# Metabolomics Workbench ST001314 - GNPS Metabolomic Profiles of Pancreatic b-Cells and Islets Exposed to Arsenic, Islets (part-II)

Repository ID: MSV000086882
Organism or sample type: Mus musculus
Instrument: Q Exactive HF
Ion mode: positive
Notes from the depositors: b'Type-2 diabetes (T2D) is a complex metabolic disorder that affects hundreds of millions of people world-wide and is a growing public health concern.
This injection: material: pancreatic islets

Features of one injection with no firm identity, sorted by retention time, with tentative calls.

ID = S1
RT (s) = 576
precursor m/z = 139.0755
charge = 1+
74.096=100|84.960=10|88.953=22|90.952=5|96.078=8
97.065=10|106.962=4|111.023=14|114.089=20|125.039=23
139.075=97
Best ion formula, uncertain: C8H11O2+. The call may need more than this one scan.

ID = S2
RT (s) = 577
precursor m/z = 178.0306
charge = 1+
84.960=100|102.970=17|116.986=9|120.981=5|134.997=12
Likely inorganic or metal-containing ion.

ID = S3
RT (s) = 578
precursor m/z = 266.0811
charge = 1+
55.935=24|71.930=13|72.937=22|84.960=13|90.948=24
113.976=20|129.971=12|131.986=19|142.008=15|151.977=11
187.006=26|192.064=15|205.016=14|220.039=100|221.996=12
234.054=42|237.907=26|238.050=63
Reads as iron adduct ion (FeC9H22O5+).
